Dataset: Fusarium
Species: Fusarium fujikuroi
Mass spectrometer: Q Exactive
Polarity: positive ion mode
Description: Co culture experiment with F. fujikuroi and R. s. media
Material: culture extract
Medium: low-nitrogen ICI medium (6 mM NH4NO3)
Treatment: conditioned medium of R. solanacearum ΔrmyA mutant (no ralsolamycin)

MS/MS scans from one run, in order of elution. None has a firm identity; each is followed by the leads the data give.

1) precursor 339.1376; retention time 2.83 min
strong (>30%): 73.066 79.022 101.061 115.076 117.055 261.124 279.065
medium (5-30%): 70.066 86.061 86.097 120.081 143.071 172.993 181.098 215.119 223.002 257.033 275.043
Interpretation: Low-mass fragments fit 120.081 C8H10N+, 117.055 C5H9O3+, 115.076 C6H11O2+, 101.061 C5H9O2+, 86.097 C5H12N+, 86.061 C4H8NO+, 73.066 C4H9O+, 70.066 C4H8N+. Possible markers: 120.081 (phenylalanine immonium), 86.097 (leucine or isoleucine immonium), 70.066 (proline immonium).

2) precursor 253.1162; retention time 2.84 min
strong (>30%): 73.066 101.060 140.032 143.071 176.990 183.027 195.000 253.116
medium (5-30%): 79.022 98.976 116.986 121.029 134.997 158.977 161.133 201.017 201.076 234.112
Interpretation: Likely formula C10H18N2O4 ([M+Na]+, ion C10H18N2NaO4+). Likely class: Carboxylic acids and derivatives. Another ion of the same compound would help confirm this. (p = 0.85).
Peak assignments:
  73.066 C4H9O+
  101.060 C5H9O2+
  121.029 C7H5O2+
  140.032 C4H7NNaO3+
  143.071 C7H11O3+
  253.116 C10H18N2NaO4+ precursor

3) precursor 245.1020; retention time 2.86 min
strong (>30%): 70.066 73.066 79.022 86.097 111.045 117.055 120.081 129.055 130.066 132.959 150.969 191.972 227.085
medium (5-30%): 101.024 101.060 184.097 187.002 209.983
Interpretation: Low-mass fragments fit 130.066 C9H8N+, 129.055 C6H9O3+, 120.081 C8H10N+, 117.055 C5H9O3+, 111.045 C6H7O2+, 101.060 C5H9O2+, 101.024 C4H5O3+, 86.097 C5H12N+, 73.066 C4H9O+, 70.066 C4H8N+. Possible markers: 130.066 (indole methylene), 120.081 (phenylalanine immonium), 86.097 (leucine or isoleucine immonium).

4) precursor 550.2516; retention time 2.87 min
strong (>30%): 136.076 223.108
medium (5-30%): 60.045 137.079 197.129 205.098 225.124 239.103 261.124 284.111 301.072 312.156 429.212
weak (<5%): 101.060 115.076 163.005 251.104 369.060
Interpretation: Likely formula C25H35N5O9 ([M+H]+, ion C25H36N5O9+). Likely class: Polypeptides. A better scan would help confirm this. (p = 0.89).
Possible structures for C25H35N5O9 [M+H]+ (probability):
  CC(C)CC(NC(=O)C1CCC(=O)N1)C(=O)NC(CO)C(=O)NC(Cc1ccc(O)cc1)C(=O)NCC(=O)O (in silico), p=0.10
  CCC(C)C(NC(=O)C1CCC(=O)N1)C(=O)NC(CO)C(=O)NC(Cc1ccc(O)cc1)C(=O)NCC(=O)O (in silico), p=0.03
  other, p=0.87
Peak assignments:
  60.045 C2H6NO+
  101.060 C5H9O2+
  136.076 C8H10NO+
  197.129 C10H17N2O2+
  205.098 C11H13N2O2+
  223.108 C11H15N2O3+
  225.124 C11H17N2O3+
  239.103 C11H15N2O4+
  261.124 C14H17N2O3+
  312.156 C14H22N3O5+

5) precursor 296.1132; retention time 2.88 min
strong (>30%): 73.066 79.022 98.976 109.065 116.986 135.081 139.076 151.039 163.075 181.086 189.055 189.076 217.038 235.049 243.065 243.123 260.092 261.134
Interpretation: Likely formula C14H17NO6 ([M+H]+, ion C14H18NO6+). A better scan would help confirm this. (p = 0.78).
Peak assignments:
  73.066 C4H9O+
  109.065 C7H9O+
  135.081 C9H11O+
  139.076 C8H11O2+
  151.039 C8H7O3+
  163.075 C10H11O2+
  181.086 C10H13O3+
  189.055 C11H9O3+
  189.076 C8H13O5+
  217.038 C11H7NO4+•
  235.049 C11H9NO5+•
  243.065 C14H11O4+ (2 H2O + NH3 lost)
  260.092 C14H14NO4+ (2 H2O lost)

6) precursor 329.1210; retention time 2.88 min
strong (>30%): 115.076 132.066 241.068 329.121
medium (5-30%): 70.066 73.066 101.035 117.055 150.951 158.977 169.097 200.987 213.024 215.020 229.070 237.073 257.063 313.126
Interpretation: Low-mass fragments fit 132.066 C5H10NO3+, 117.055 C5H9O3+, 115.076 C6H11O2+, 101.035 C3H5N2O2+, 73.066 C4H9O+.

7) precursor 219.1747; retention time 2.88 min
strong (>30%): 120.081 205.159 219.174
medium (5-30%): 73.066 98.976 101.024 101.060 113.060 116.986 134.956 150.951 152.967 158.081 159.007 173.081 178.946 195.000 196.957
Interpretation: Low-mass fragments fit 73.066 C4H9O+.

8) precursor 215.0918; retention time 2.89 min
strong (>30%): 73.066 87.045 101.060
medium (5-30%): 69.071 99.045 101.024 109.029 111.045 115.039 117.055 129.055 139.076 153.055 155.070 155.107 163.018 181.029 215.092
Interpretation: Tentative composition C10H15O5+. This spectrum alone may not be enough to confirm it. (p = 0.67).
Peak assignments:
  69.071 C5H9+
  73.066 C4H9O+
  87.045 C4H7O2+
  99.045 C5H7O2+
  101.024 C4H5O3+
  101.060 C5H9O2+
  109.029 C6H5O2+
  111.045 C6H7O2+
  115.039 C5H7O3+
  117.055 C5H9O3+ (C5H6O2 lost)
  129.055 C6H9O3+ (C4H6O2 lost)
  139.076 C8H11O2+ (C2H4O3 lost)
  153.055 C8H9O3+ (C2H6O2 lost)
  155.070 C8H11O3+ (C2H4O2 lost)
  215.092 C10H15O5+ precursor

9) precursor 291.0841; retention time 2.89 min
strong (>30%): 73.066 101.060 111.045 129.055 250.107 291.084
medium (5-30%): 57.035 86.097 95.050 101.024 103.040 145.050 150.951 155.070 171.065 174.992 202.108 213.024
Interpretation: Low-mass fragments fit 129.055 C6H9O3+, 111.045 C6H7O2+, 103.040 C4H7O3+, 101.060 C5H9O2+, 101.024 C4H5O3+, 95.050 C6H7O+, 86.097 C5H12N+, 73.066 C4H9O+. Possible markers: 86.097 (leucine or isoleucine immonium).

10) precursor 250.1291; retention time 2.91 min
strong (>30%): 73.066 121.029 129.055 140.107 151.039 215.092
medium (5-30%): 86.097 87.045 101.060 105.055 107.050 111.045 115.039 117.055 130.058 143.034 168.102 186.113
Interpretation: Tentative composition C10H20NO6+. (p = 0.72).
Peak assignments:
  73.066 C4H9O+
  86.097 C5H12N+
  87.045 C4H7O2+
  101.060 C5H9O2+
  105.055 C4H9O3+
  107.050 C7H7O+
  111.045 C6H7O2+
  115.039 C5H7O3+
  117.055 C5H9O3+
  121.029 C7H5O2+
  129.055 C6H9O3+
  140.107 C8H14NO+
  151.039 C8H7O3+ (C2H13NO3 lost)
  168.102 C9H14NO2+ (CH6O4 lost)
  186.113 C9H16NO3+ (CH2O2 + H2O lost)
  215.092 C10H15O5+ (H2O + NH3 lost)

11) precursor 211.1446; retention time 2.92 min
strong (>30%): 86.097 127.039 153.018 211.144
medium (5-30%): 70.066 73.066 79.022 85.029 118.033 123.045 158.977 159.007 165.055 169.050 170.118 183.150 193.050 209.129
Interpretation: Tentative composition C11H19N2O2+. A better scan would help confirm this.

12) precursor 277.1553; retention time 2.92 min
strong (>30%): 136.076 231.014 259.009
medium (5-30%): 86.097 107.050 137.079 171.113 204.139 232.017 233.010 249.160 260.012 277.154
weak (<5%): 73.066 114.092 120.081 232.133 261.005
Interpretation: Likely formula C15H20N2O3 ([M+H]+, ion C15H21N2O3+). Much of the strong signal is not assigned to this ion.

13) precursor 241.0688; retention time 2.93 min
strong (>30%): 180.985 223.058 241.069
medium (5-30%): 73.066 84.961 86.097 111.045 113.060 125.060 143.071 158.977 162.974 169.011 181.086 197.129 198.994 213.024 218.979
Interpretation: Low-mass fragments fit 143.071 C7H11O3+, 125.060 C7H9O2+, 113.060 C6H9O2+, 111.045 C6H7O2+, 73.066 C4H9O+.

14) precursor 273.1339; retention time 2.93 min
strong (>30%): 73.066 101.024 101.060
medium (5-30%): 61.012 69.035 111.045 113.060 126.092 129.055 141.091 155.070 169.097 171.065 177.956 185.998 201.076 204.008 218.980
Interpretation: Losses from the precursor: C5H8O4 to 141.091. Low-mass fragments fit 129.055 C6H9O3+, 126.092 C7H12NO+, 113.060 C6H9O2+, 111.045 C6H7O2+, 101.060 C5H9O2+, 101.024 C4H5O3+, 73.066 C4H9O+.

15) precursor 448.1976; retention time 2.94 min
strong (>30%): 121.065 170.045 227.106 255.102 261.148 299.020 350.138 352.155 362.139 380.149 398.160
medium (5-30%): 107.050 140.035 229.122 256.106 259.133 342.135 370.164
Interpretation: Likely formula C23H29NO8 ([M+H]+, ion C23H30NO8+). A better scan would help confirm this. (p = 0.72).
Peak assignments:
  107.050 C7H7O+
  121.065 C8H9O+
  140.035 C6H6NO3+
  170.045 C7H8NO4+
  227.106 C15H15O2+
  255.102 C16H15O3+
  259.133 C16H19O3+
  261.148 C16H21O3+
  342.135 C19H20NO5+
  350.138 C18H22O7+•
  352.155 C21H22NO4+ (C2H8O4 lost)
  362.139 C22H20NO4+ (CH10O4 lost)
  370.164 C18H26O8+•
  380.149 C22H22NO5+ (CH8O3 lost)
  398.160 C22H24NO6+ (CH6O2 lost)

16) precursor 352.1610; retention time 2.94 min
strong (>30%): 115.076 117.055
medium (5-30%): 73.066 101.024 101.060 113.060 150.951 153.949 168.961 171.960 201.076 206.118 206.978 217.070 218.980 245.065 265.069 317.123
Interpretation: Low-mass fragments fit 117.055 C5H9O3+, 115.076 C6H11O2+, 113.060 C6H9O2+, 101.060 C5H9O2+, 101.024 C4H5O3+. Tentative formulas, best first: C14H26NO9+, score 0.14.

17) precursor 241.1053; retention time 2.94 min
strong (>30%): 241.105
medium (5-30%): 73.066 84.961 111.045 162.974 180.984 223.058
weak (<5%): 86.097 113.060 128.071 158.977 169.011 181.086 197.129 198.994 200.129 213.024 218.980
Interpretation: Low-mass fragments fit 113.060 C6H9O2+, 86.097 C5H12N+, 73.066 C4H9O+. Possible markers: 86.097 (leucine or isoleucine immonium).

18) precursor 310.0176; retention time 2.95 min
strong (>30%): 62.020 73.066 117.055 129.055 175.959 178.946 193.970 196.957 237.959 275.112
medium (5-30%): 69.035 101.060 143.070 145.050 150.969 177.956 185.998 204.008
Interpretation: Low-mass fragments fit 101.060 C5H9O2+, 73.066 C4H9O+.

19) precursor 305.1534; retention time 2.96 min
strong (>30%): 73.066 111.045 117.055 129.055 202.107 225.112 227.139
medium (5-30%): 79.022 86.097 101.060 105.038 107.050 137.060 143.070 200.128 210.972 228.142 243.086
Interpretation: Low-mass fragments fit 129.055 C6H9O3+, 117.055 C5H9O3+, 111.045 C6H7O2+, 107.050 C7H7O+, 101.060 C5H9O2+, 86.097 C5H12N+. Possible markers: 86.097 (leucine or isoleucine immonium).

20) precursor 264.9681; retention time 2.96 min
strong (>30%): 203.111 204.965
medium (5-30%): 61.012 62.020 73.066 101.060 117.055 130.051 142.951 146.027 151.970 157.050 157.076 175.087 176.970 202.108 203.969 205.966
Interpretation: Unknown.

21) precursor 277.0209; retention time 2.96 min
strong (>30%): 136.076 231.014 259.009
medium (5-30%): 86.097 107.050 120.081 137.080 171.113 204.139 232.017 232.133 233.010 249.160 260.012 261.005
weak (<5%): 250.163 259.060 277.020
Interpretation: No confident match or formula.

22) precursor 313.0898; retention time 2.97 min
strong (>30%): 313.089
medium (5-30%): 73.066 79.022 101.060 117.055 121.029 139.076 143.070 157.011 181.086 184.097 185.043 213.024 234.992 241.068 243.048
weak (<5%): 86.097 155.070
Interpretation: Low-mass fragments fit 117.055 C5H9O3+, 101.060 C5H9O2+, 86.097 C5H12N+, 73.066 C4H9O+. Possible markers: 86.097 (leucine or isoleucine immonium).

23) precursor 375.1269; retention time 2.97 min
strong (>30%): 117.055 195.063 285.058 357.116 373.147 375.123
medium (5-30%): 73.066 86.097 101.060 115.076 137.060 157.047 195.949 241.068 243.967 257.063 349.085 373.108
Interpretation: Losses from the precursor: C6H12O6 to 195.063. Low-mass fragments fit 117.055 C5H9O3+, 115.076 C6H11O2+, 101.060 C5H9O2+, 86.097 C5H12N+, 73.066 C4H9O+. Possible markers: 86.097 (leucine or isoleucine immonium).

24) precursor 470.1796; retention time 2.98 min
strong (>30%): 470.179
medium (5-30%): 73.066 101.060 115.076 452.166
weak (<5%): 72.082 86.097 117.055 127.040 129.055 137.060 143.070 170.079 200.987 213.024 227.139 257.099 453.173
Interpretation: Low-mass fragments fit 129.055 C6H9O3+, 127.040 C6H7O3+, 117.055 C5H9O3+, 115.076 C6H11O2+, 101.060 C5H9O2+, 86.097 C5H12N+, 73.066 C4H9O+.

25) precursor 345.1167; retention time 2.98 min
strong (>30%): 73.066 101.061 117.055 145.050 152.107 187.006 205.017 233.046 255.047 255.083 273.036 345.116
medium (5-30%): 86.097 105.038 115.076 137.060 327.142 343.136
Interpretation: Low-mass fragments fit 117.055 C5H9O3+, 115.076 C6H11O2+, 101.061 C5H9O2+, 86.097 C5H12N+, 73.066 C4H9O+. Possible markers: 86.097 (leucine or isoleucine immonium).
